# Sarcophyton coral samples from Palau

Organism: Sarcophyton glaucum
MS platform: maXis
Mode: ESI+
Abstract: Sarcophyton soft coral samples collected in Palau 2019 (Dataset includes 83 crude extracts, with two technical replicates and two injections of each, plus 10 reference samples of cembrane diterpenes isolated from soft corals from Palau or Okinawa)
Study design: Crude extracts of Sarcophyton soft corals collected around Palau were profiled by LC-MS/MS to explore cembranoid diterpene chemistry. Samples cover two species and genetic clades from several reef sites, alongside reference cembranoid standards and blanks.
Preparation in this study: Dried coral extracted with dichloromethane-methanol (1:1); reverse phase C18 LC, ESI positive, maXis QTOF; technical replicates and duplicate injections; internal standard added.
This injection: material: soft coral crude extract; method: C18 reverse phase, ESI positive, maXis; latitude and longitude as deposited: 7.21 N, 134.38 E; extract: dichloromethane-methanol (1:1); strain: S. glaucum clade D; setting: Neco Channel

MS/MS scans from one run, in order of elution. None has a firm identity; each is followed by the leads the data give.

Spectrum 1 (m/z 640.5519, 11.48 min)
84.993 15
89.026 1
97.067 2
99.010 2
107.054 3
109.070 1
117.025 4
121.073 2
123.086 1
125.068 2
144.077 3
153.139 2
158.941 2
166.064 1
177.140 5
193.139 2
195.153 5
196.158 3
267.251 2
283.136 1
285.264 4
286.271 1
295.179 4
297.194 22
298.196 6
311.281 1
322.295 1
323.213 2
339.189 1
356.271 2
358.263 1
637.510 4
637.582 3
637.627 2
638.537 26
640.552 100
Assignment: Low-mass fragments fit 153.139 C9H17N2+, 144.077 C5H10N3O2+.

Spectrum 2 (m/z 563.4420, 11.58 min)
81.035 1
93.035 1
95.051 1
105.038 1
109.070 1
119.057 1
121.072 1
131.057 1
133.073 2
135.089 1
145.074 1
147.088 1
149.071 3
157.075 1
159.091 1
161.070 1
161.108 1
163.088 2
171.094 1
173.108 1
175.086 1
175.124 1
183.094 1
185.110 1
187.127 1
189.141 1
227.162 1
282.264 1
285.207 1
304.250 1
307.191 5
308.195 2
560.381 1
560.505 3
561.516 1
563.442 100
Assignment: Not annotated.

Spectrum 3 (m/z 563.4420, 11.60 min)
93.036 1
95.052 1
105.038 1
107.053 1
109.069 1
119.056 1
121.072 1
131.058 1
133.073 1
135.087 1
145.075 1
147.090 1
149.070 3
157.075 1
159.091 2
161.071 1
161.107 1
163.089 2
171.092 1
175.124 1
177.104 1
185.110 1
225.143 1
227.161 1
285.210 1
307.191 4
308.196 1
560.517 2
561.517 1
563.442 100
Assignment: Low-mass fragments fit 161.107 C10H13N2+.

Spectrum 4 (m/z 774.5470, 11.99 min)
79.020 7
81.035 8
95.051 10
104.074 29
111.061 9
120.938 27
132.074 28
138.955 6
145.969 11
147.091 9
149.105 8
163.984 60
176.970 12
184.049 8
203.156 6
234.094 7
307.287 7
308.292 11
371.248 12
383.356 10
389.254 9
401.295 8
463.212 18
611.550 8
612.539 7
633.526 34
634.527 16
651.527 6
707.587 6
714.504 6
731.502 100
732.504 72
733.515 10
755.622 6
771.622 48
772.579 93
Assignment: Neutral losses: C2H8NO4P to 633.526.

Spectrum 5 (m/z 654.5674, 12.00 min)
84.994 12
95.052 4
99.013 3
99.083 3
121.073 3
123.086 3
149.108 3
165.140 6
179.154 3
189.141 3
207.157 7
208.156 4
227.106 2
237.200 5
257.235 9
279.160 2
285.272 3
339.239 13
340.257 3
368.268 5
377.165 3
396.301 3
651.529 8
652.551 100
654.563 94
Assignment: Ranked ion formulas (unconfirmed): C39H76NO6+, score 0.17.

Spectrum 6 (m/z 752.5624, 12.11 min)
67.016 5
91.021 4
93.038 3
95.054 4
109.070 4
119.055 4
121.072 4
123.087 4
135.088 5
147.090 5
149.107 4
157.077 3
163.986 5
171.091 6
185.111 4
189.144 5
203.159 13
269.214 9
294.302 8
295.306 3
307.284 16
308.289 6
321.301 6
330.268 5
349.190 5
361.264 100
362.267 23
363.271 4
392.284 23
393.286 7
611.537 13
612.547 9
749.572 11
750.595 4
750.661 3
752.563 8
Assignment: The ion is C43H79NO7P+. Class: Glycerophospholipids. This scan alone may not settle the call. Estimated probability 0.91.

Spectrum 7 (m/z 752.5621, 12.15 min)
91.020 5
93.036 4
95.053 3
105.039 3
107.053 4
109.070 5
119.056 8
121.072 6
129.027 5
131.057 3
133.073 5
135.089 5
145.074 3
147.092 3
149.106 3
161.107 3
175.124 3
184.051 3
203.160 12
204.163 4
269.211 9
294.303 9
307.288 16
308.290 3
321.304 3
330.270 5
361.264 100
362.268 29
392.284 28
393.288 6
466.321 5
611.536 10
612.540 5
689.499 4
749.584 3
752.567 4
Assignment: A weak lead: PE O-38:5, C43H78NO7P, [M+H]+. This scan alone may not settle the call. Estimated probability 0.69.

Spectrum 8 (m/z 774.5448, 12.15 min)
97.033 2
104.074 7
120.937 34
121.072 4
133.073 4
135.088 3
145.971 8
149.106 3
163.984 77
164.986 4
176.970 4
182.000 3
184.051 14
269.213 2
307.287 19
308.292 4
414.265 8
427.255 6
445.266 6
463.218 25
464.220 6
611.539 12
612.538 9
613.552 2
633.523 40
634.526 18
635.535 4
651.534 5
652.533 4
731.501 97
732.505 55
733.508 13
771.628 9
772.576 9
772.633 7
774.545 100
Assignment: Neutral losses: C2H8NO4P to 633.523. A weak lead: PE O-38:5, C43H78NO7P, [M+Na]+. This ion alone may not settle the call. Estimated probability 0.62.

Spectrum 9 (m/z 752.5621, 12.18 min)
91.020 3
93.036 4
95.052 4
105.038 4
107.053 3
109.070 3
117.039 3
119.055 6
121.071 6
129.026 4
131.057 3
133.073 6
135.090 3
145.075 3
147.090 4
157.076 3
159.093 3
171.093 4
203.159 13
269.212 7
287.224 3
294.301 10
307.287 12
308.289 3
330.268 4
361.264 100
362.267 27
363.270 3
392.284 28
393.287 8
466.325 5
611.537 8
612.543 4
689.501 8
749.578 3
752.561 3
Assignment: A weak lead: PE O-38:5, C43H78NO7P, [M+H]+. This scan alone may not settle the call. Estimated probability 0.68.

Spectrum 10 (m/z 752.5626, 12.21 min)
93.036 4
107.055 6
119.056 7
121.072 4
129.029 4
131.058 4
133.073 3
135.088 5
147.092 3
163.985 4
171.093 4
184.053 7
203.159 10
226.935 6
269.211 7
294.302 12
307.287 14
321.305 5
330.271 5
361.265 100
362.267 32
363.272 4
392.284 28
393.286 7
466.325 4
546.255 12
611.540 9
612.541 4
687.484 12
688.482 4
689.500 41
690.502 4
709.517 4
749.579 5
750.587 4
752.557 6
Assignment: A weak lead: PE O-38:5, C43H78NO7P, [M+H]+. This scan alone may not settle the call. Estimated probability 0.66.

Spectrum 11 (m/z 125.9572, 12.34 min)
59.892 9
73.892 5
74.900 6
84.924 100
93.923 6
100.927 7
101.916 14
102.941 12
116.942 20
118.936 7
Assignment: Likely inorganic or metal-containing ion. Estimated probability 0.80.

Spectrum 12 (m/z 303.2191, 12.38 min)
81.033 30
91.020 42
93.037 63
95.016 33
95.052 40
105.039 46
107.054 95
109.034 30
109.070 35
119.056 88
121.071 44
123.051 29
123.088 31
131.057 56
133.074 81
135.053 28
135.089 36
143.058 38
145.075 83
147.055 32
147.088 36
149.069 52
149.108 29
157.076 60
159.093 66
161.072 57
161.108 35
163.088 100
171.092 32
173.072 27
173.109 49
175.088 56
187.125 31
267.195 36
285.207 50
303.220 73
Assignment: Neutral losses: H2O to 285.207. Low-mass fragments fit 149.108 C9H13N2+, 81.033 C5H5O+.

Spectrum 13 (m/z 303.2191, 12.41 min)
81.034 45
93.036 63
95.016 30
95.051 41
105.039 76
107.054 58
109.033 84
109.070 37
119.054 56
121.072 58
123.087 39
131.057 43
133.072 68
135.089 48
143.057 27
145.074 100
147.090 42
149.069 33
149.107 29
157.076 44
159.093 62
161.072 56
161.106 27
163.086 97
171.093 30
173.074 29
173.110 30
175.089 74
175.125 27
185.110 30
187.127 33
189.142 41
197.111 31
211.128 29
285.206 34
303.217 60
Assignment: Low-mass fragments fit 81.034 C5H5O+.

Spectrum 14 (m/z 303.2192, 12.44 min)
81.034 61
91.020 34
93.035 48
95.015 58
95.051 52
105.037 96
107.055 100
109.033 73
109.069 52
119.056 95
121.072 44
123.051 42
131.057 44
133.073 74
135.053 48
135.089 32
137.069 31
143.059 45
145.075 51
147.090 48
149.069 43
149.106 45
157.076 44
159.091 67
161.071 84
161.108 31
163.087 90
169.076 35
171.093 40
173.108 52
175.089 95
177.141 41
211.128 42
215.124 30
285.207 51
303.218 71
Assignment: Neutral losses: H2O to 285.207. Low-mass fragments fit 161.108 C10H13N2+, 81.034 C5H5O+.
